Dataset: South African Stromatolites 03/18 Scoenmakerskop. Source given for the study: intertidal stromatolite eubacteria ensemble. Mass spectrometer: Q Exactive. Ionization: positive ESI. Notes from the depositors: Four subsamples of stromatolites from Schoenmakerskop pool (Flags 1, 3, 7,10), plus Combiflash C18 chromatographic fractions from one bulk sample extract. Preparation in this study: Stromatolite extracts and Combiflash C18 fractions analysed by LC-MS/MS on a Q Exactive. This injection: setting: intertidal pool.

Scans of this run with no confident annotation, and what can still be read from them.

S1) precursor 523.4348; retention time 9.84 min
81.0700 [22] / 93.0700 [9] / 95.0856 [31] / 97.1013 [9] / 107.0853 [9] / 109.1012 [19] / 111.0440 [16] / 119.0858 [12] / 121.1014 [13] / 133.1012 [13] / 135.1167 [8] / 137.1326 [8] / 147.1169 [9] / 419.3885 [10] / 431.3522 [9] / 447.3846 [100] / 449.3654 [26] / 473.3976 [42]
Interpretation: Ion formula probably C32H59O5+.
Peaks: m/z 81.0700 C6H9+; m/z 93.0700 C7H9+; m/z 95.0856 C7H11+; m/z 97.1013 C7H13+; m/z 107.0853 C8H11+; m/z 109.1012 C8H13+; m/z 111.0440 C6H7O2+; m/z 119.0858 C9H11+; m/z 121.1014 C9H13+; m/z 133.1012 C10H13+; m/z 135.1167 C10H15+; m/z 137.1326 C10H17+; m/z 147.1169 C11H15+; m/z 419.3885 C28H51O2+; m/z 447.3846 C29H51O3+; m/z 473.3976 C31H53O3+

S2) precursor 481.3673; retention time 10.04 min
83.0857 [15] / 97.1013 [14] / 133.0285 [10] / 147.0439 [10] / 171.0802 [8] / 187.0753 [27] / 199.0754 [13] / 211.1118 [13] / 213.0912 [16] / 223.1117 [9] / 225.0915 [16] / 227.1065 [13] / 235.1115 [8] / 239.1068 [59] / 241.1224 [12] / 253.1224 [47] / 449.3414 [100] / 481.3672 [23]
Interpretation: Losses from the precursor: CH4O to 449.3414. Candidate ion formulas, none certain: C32H49O3+ (score 0.86, explains 100%); C30H50NaO3+ (score 0.08, explains 100%). If C32H49O3+: fragment formulas: 449.3414 C31H45O2+, 253.1224 C17H17O2+, 241.1224 C16H17O2+, 239.1068 C16H15O2+, 235.1115 C17H15O+, 227.1065 C15H15O2+, 225.0915 C15H13O2+, 223.1117 C16H15O+, 213.0912 C14H13O2+, 211.1118 C15H15O+, 199.0754 C13H11O2+, 187.0753 C12H11O2+, 171.0802 C12H11O+, 147.0439 C9H7O2+, 133.0285 C8H5O2+, 97.1013 C7H13+, 83.0857 C6H11+. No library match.

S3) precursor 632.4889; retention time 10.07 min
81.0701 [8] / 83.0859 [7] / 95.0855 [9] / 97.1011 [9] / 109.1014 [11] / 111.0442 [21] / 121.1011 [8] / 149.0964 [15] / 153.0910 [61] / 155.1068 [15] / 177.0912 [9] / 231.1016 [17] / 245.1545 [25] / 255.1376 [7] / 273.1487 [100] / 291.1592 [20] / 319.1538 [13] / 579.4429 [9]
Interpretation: Ion formula probably C38H66NO6+.
Peaks: m/z 81.0701 C6H9+; m/z 83.0859 C6H11+; m/z 95.0855 C7H11+; m/z 97.1011 C7H13+; m/z 109.1014 C8H13+; m/z 111.0442 C6H7O2+; m/z 121.1011 C9H13+; m/z 149.0964 C10H13O+; m/z 153.0910 C9H13O2+; m/z 155.1068 C9H15O2+; m/z 177.0912 C11H13O2+; m/z 231.1016 C14H15O3+; m/z 245.1545 C16H21O2+; m/z 255.1376 C17H19O2+; m/z 273.1487 C17H21O3+; m/z 291.1592 C17H23O4+; m/z 319.1538 C18H23O5+; m/z 579.4429 C38H59O4+

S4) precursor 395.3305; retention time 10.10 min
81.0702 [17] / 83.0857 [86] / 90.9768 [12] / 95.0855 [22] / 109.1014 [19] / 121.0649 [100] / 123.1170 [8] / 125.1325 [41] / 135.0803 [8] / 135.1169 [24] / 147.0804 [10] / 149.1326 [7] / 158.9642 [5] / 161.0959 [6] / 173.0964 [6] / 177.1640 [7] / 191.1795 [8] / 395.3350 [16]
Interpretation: Ion C28H43O+, likely [M+H]+ of C28H42O; structure open. Class: Steroids and steroid derivatives.
Peaks: m/z 81.0702 C6H9+; m/z 83.0857 C6H11+; m/z 95.0855 C7H11+; m/z 109.1014 C8H13+; m/z 121.0649 C8H9O+; m/z 123.1170 C9H15+; m/z 125.1325 C9H17+; m/z 135.0803 C9H11O+; m/z 135.1169 C10H15+; m/z 147.0804 C10H11O+; m/z 149.1326 C11H17+; m/z 161.0959 C11H13O+; m/z 173.0964 C12H13O+; m/z 177.1640 C13H21+; m/z 191.1795 C14H23+; m/z 395.3350 C28H43O+ precursor
Possible structures for C28H42O [M+H]+ (probability): 24-methylenecholesta-1,4-dien-3-one, C=C(CCC(C)C1CCC2C3CCC4=CC(=O)C=CC4(C)C3CCC12C)C(C)C (17%); other (83%)

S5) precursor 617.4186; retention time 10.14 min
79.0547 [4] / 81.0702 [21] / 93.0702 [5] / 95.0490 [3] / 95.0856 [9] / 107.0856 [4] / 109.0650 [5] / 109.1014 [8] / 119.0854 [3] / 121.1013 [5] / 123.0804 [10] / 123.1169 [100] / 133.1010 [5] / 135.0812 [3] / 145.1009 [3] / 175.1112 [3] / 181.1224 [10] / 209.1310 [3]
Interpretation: Ion formula probably C40H57O5+. A better scan would help confirm this.
Peaks: m/z 81.0702 C6H9+; m/z 93.0702 C7H9+; m/z 95.0856 C7H11+; m/z 109.0650 C7H9O+; m/z 109.1014 C8H13+; m/z 121.1013 C9H13+; m/z 123.0804 C8H11O+; m/z 123.1169 C9H15+; m/z 133.1010 C10H13+; m/z 181.1224 C11H17O2+

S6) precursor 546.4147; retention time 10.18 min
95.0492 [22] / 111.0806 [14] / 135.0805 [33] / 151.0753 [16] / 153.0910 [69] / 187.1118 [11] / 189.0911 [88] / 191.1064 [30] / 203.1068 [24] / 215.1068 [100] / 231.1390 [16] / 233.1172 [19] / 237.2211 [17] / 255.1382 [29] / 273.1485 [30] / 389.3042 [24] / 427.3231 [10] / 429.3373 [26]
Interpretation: Candidate ion formulas, none certain: C33H56NO5+ (score 0.82, explains 97%). If C33H56NO5+: fragments: 429.3373 C28H45O3+, 389.3042 C25H41O3+, 273.1485 C17H21O3+, 255.1382 C17H19O2+, 237.2211 C16H29O+, 233.1172 C14H17O3+, 231.1390 C15H19O2+, 215.1068 C14H15O2+, 203.1068 C13H15O2+, 191.1064 C12H15O2+, 189.0911 C12H13O2+, 187.1118 C13H15O+, 153.0910 C9H13O2+, 151.0753 C9H11O2+, 135.0805 C9H11O+, 111.0806 C7H11O+, 95.0492 C6H7O+. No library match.

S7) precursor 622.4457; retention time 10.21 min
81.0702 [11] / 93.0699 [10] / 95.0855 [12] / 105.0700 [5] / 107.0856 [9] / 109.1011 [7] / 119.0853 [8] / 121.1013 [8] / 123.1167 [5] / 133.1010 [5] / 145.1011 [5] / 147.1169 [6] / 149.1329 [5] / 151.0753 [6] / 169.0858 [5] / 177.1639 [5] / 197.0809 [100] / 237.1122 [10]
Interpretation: Candidate ion formulas, none certain: C32H65NO8P+ (score 0.54, explains 100%); C39H60NO5+ (score 0.16, explains 100%). The first would be C32H64NO8P as [M+H]+. If C32H65NO8P+: assigned ions: 237.1122 C13H17O4+, 197.0809 C10H13O4+, 177.1639 C13H21+, 169.0858 C9H13O3+, 151.0753 C9H11O2+, 149.1329 C11H17+, 147.1169 C11H15+, 145.1011 C11H13+, 133.1010 C10H13+, 123.1167 C9H15+, 121.1013 C9H13+, 119.0853 C9H11+, 109.1011 C8H13+, 107.0856 C8H11+, 105.0700 C8H9+, 95.0855 C7H11+, 93.0699 C7H9+, 81.0702 C6H9+. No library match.

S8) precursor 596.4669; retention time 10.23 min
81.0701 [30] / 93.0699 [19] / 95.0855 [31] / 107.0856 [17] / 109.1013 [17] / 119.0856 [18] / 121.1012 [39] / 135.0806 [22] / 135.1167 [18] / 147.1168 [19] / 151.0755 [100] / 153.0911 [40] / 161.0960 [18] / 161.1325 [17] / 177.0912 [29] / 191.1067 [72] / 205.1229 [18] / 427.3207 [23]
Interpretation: Ion formula probably C38H62NO4+.
Peaks: m/z 81.0701 C6H9+; m/z 93.0699 C7H9+; m/z 95.0855 C7H11+; m/z 107.0856 C8H11+; m/z 109.1013 C8H13+; m/z 119.0856 C9H11+; m/z 121.1012 C9H13+; m/z 135.0806 C9H11O+; m/z 135.1167 C10H15+; m/z 147.1168 C11H15+; m/z 151.0755 C9H11O2+; m/z 153.0911 C9H13O2+; m/z 161.0960 C11H13O+; m/z 161.1325 C12H17+; m/z 177.0912 C11H13O2+; m/z 191.1067 C12H15O2+; m/z 205.1229 C13H17O2+; m/z 427.3207 C28H43O3+

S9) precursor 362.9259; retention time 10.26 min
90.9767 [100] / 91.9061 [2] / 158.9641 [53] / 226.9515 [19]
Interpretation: Likely inorganic or metal-containing ion.

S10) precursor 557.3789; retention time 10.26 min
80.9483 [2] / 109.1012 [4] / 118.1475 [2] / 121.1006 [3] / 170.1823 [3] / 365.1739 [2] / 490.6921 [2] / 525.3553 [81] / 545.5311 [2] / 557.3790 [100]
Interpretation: Ion C32H54NaO6+, likely [M+Na]+ of C32H54O6; structure open. This ion alone may not settle the call.
Peaks: m/z 109.1012 C8H13+; m/z 525.3553 C31H50NaO5+; m/z 557.3790 C32H54NaO6+ precursor

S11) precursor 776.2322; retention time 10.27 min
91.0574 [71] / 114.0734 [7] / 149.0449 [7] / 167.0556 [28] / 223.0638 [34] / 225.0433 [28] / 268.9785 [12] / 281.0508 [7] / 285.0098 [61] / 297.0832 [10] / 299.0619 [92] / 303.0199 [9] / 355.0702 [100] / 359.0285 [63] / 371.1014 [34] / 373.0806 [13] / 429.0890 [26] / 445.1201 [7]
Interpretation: Likely siloxane background ion.

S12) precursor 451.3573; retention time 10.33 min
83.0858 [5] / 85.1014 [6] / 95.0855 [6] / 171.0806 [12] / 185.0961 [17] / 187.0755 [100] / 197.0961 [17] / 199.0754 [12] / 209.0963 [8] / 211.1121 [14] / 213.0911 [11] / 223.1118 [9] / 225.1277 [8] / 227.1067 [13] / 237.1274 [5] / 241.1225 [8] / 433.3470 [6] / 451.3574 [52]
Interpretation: [M+H]+ of C31H46O2; a weak lead is Phylloquinone, CC(=CCC1=C(C)C(=O)c2ccccc2C1=O)CCCC(C)CCCC(C)CCCC(C)C or something close to it. Class: Prenol lipids.
Peaks: m/z 83.0858 C6H11+; m/z 85.1014 C6H13+; m/z 95.0855 C7H11+; m/z 171.0806 C12H11O+; m/z 185.0961 C13H13O+; m/z 187.0755 C12H11O2+; m/z 197.0961 C14H13O+; m/z 199.0754 C13H11O2+; m/z 209.0963 C15H13O+; m/z 211.1121 C15H15O+; m/z 213.0911 C14H13O2+; m/z 223.1118 C16H15O+; m/z 225.1277 C16H17O+; m/z 227.1067 C15H15O2+; m/z 237.1274 C17H17O+; m/z 241.1225 C16H17O2+; m/z 433.3470 C31H45O+; m/z 451.3574 C31H47O2+ precursor
Possible structures (probability): Phylloquinone, CC(=CCC1=C(C)C(=O)c2ccccc2C1=O)CCCC(C)CCCC(C)CCCC(C)C as [M+H]+ (31%); Cc1c2c(c3ccccc3c1O)OC(C)(CCCC(C)CCCC(C)CCCC(C)C)C=C2 as [M+H]+ (12%); 2-Hydroxy-vitamin K, CC(=CCC1C(=O)c2ccccc2C(=O)C1(C)O)CCCC(C)CCCC(C)CCCC(C)C as [M+H-H2O]+ (4%); 3-hydroxy-2-methyl-3-phytyl-2,3-dihydro-1,4-naphthoquinone, CC(=CCC1(O)C(=O)c2ccccc2C(=O)C1C)CCCC(C)CCCC(C)CCCC(C)C as [M+H-H2O]+ (3%); other (50%)

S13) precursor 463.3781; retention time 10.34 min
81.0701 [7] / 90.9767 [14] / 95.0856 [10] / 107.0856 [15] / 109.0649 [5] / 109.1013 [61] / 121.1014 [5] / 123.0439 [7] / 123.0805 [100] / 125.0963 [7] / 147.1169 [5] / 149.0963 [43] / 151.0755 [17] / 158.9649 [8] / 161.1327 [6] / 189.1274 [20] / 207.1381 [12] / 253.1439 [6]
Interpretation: Ion formula probably C29H51O4+.
Peaks: m/z 81.0701 C6H9+; m/z 95.0856 C7H11+; m/z 107.0856 C8H11+; m/z 109.0649 C7H9O+; m/z 109.1013 C8H13+; m/z 121.1014 C9H13+; m/z 123.0439 C7H7O2+; m/z 123.0805 C8H11O+; m/z 125.0963 C8H13O+; m/z 147.1169 C11H15+; m/z 149.0963 C10H13O+; m/z 151.0755 C9H11O2+; m/z 161.1327 C12H17+; m/z 189.1274 C13H17O+; m/z 207.1381 C13H19O2+; m/z 253.1439 C14H21O4+

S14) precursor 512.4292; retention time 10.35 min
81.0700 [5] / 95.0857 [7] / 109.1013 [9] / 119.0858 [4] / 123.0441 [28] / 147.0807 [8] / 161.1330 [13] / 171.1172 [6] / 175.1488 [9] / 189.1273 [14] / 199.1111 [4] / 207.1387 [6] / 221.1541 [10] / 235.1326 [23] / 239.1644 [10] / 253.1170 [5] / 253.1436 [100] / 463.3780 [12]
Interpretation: Fragments with one fitting formula: 171.1172 C13H15+, 161.1330 C12H17+, 123.0441 C7H7O2+, 109.1013 C8H13+, 95.0857 C7H11+. Candidate ion formulas, none certain: C30H58NO5+ (score 0.38, explains 97%). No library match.

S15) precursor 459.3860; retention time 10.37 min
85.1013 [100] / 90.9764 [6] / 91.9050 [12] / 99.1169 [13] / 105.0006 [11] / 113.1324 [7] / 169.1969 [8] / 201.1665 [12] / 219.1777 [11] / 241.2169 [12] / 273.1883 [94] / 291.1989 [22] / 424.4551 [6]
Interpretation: Fragments with one fitting formula: 113.1324 C8H17+, 99.1169 C7H15+, 85.1013 C6H13+. Candidate ion formulas, none certain: C27H55O3S+ (score 0.22, explains 80%). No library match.

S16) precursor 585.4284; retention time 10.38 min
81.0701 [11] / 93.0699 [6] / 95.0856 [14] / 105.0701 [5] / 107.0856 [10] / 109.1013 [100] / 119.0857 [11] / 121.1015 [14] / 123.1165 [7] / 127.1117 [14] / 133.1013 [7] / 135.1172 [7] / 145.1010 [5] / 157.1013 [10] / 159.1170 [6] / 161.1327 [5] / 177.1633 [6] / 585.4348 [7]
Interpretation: [M+H]+ of C40H56O3; a weak lead is Antheraxanthin, CC(C=CC=C(C)C=CC1=C(C)CC(O)CC1(C)C)=CC=CC=C(C)C=CC=C(C)C=CC12OC1(C)CC(O)CC2(C)C or something close to it. Class: Prenol lipids.
Peaks: m/z 81.0701 C6H9+; m/z 93.0699 C7H9+; m/z 95.0856 C7H11+; m/z 105.0701 C8H9+; m/z 107.0856 C8H11+; m/z 109.1013 C8H13+; m/z 119.0857 C9H11+; m/z 121.1015 C9H13+; m/z 123.1165 C9H15+; m/z 127.1117 C8H15O+; m/z 133.1013 C10H13+; m/z 135.1172 C10H15+; m/z 145.1010 C11H13+; m/z 157.1013 C12H13+; m/z 159.1170 C12H15+; m/z 161.1327 C12H17+; m/z 177.1633 C13H21+; m/z 585.4348 C40H57O3+ precursor
Possible structures for C40H56O3 [M+H]+ (probability): capsanthin, CC(C=CC=C(C)C=CC(=O)C1(C)CC(O)CC1(C)C)=CC=CC=C(C)C=CC=C(C)C=CC1=C(C)CC(O)CC1(C)C (30%); Antheraxanthin, CC(C=CC=C(C)C=CC1=C(C)CC(O)CC1(C)C)=CC=CC=C(C)C=CC=C(C)C=CC12OC1(C)CC(O)CC2(C)C (26%); CC(=O)CCCC(C)(C)C(=O)C=CC(C)=CC=CC(C)=CC=CC=C(C)C=CC=C(C)C=CC12OC1(C)CCCC2(C)C (6%); other (38%)

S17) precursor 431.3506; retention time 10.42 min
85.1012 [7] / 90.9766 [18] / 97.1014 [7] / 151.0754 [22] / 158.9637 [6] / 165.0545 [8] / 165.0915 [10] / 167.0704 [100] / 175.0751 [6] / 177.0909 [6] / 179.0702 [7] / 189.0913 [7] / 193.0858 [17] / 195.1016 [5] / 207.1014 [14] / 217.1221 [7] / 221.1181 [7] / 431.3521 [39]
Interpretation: Ion formula probably C28H47O3+.
Peaks: m/z 85.1012 C6H13+; m/z 97.1014 C7H13+; m/z 151.0754 C9H11O2+; m/z 165.0545 C9H9O3+; m/z 165.0915 C10H13O2+; m/z 167.0704 C9H11O3+; m/z 175.0751 C11H11O2+; m/z 177.0909 C11H13O2+; m/z 179.0702 C10H11O3+; m/z 189.0913 C12H13O2+; m/z 193.0858 C11H13O3+; m/z 195.1016 C11H15O3+; m/z 207.1014 C12H15O3+; m/z 217.1221 C14H17O2+; m/z 221.1181 C13H17O3+; m/z 431.3521 C28H47O3+ precursor
Possible structures for C28H46O3 [M+H]+ (probability): CC(=CCC1=C(O)C(C)=C(C)C(=O)C1=O)CCCC(C)CCCC(C)CCCC(C)C (14%); CC1=C(C)C2=C(CCC(C)(CCCC(C)CCCC(C)CCCC(C)C)O2)C(=O)C1=O (12%); other (74%)

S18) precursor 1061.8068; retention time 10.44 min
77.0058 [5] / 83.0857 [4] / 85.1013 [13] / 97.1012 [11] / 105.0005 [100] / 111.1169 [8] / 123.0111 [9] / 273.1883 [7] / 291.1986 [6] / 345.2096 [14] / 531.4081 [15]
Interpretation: Ion formula probably C60H117O10S2+.
Peaks: m/z 77.0058 C2H5OS+; m/z 85.1013 C6H13+; m/z 97.1012 C7H13+; m/z 105.0005 C3H5O2S+; m/z 111.1169 C8H15+; m/z 123.0111 C3H7O3S+; m/z 273.1883 C15H29O2S+; m/z 291.1986 C15H31O3S+; m/z 345.2096 C18H33O4S+
Possible structures for C30H58O5S [2M+H]+ (probability): Didodecyl 3,3'-sulphinylbispropionate, CCCCCCCCCCCCOC(=O)CC[S+]([O-])CCC(=O)OCCCCCCCCCCCC (30%); other (70%)

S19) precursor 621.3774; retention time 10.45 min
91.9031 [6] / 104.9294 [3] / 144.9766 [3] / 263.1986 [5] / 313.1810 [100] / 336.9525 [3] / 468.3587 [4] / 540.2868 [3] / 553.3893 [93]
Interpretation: Candidate ion formulas, none certain: C36H54NaO7+ (score 0.28, explains 83%). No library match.

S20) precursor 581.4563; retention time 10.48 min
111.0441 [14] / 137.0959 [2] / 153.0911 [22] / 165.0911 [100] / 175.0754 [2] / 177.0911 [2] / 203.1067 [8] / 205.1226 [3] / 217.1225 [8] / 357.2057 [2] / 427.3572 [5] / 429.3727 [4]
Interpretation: Candidate ion formulas, none certain: C38H61O4+ (score 0.84, explains 100%). If C38H61O4+: fragment formulas: 427.3572 C29H47O2+, 217.1225 C14H17O2+, 203.1067 C13H15O2+, 165.0911 C10H13O2+, 153.0911 C9H13O2+, 111.0441 C6H7O2+. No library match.

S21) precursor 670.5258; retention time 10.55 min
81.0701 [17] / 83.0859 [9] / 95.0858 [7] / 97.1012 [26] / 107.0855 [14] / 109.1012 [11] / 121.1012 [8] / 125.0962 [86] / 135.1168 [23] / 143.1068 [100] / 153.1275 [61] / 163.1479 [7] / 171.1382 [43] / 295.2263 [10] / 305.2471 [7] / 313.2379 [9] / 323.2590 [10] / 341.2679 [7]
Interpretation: Ion C38H72NO8+, likely [M+NH4]+ of C38H68O8; structure open.
Peaks: m/z 81.0701 C6H9+; m/z 83.0859 C6H11+; m/z 95.0858 C7H11+; m/z 97.1012 C7H13+; m/z 107.0855 C8H11+; m/z 109.1012 C8H13+; m/z 121.1012 C9H13+; m/z 125.0962 C8H13O+; m/z 135.1168 C10H15+; m/z 143.1068 C8H15O2+; m/z 153.1275 C10H17O+; m/z 163.1479 C12H19+; m/z 171.1382 C10H19O2+; m/z 295.2263 C18H31O3+; m/z 305.2471 C20H33O2+; m/z 313.2379 C18H33O4+; m/z 323.2590 C20H35O3+; m/z 341.2679 C20H37O4+

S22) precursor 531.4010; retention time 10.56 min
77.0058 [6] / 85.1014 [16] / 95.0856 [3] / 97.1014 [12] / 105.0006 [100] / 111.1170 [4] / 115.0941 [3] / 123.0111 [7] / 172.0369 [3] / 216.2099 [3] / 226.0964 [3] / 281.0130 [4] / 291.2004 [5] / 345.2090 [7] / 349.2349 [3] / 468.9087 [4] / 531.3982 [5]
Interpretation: Ion formula probably C31H56NaO5+. This ion alone may not settle the call.

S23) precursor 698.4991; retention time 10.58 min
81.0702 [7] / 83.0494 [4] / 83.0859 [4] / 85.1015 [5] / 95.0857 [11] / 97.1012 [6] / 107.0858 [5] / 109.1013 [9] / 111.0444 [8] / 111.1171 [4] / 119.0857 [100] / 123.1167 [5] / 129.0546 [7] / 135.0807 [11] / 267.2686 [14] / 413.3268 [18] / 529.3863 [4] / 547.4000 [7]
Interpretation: [M+NH4]+ of C42H64O7; a weak lead is CCCCCCCCCCCCCCCCCC(=O)OCC(O)C1OC(c2ccc(C)c(C)c2)OC2COC(c3ccc(C)c(C)c3)OC21 or something close to it.
Peaks: m/z 81.0702 C6H9+; m/z 83.0859 C6H11+; m/z 85.1015 C6H13+; m/z 95.0857 C7H11+; m/z 97.1012 C7H13+; m/z 107.0858 C8H11+; m/z 109.1013 C8H13+; m/z 111.0444 C6H7O2+; m/z 119.0857 C9H11+; m/z 123.1167 C9H15+; m/z 129.0546 C6H9O3+; m/z 135.0807 C9H11O+; m/z 267.2686 C18H35O+; m/z 413.3268 C24H45O5+; m/z 547.4000 C33H55O6+
Possible structures for C42H64O7 [M+NH4]+ (probability): CCCCCCCCCCCCCCCCCC(=O)OCC(O)C1OC(c2ccc(C)c(C)c2)OC2COC(c3ccc(C)c(C)c3)OC21 (57%); other (43%)

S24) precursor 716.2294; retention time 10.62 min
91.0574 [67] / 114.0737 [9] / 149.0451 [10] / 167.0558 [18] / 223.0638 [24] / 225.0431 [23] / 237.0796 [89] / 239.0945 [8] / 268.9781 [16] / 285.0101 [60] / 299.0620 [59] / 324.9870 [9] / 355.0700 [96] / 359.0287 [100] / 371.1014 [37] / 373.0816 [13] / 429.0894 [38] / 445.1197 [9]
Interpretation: Likely siloxane background ion.

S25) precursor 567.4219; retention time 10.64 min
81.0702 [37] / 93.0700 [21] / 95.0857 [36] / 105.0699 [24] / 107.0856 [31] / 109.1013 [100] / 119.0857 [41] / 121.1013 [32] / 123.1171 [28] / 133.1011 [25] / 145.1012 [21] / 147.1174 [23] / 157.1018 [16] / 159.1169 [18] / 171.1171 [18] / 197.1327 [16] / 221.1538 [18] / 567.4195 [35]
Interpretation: Ion C40H55O2+, likely [M+H]+ of C40H54O2; structure open. Class: Prenol lipids.
Peaks: m/z 81.0702 C6H9+; m/z 93.0700 C7H9+; m/z 95.0857 C7H11+; m/z 105.0699 C8H9+; m/z 107.0856 C8H11+; m/z 109.1013 C8H13+; m/z 119.0857 C9H11+; m/z 121.1013 C9H13+; m/z 123.1171 C9H15+; m/z 133.1011 C10H13+; m/z 145.1012 C11H13+; m/z 147.1174 C11H15+; m/z 157.1018 C12H13+; m/z 159.1169 C12H15+; m/z 171.1171 C13H15+; m/z 197.1327 C15H17+; m/z 221.1538 C14H21O2+; m/z 567.4195 C40H55O2+ precursor
